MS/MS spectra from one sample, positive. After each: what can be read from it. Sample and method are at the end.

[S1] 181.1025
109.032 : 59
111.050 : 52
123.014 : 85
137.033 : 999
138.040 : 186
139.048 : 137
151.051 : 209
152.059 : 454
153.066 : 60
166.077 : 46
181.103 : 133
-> Ion formula probably C14H13+. The call may need more than this one scan. Some main peaks are unassigned, so the spectrum may be mixed. Retention time: 3.2 min.

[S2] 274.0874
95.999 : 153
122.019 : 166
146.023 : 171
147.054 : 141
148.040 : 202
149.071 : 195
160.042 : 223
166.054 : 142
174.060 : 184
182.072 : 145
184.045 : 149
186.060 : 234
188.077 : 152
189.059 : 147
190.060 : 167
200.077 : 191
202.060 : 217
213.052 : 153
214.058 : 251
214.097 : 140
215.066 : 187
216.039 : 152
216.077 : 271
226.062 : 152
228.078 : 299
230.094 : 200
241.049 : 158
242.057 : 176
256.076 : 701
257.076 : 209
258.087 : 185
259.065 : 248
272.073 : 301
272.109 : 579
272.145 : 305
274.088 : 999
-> Neutral losses: H2O to 256.076. Ion formula probably C18H12NO2+. A better scan would help confirm this. Some main peaks are unassigned, so the spectrum may be mixed. Retention time: 3.2 min.

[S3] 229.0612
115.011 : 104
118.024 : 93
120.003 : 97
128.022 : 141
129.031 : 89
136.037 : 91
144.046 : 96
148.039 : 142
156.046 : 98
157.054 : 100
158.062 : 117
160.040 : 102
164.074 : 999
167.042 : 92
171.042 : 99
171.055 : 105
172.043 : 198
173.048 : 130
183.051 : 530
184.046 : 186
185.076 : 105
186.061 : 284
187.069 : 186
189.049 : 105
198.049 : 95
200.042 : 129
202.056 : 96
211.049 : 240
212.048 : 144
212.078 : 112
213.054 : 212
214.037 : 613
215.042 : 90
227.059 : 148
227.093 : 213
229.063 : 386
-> Neutral losses: H2O to 211.049. Ion formula probably C12H9N2O3+. A better scan would help confirm this. Some main peaks are unassigned, so the spectrum may be mixed. Retention time: 3.4 min.

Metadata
The study covers: Paenibacillus peoriae KCTC 3763, Pseudomonas fluorescens
MS platform: impact HD
Study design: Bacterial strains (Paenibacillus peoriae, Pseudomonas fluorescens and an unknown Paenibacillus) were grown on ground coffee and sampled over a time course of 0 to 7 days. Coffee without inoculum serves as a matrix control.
Material: ground coffee culture extract
Extract: 50% methanol in water
Time: day 4
Data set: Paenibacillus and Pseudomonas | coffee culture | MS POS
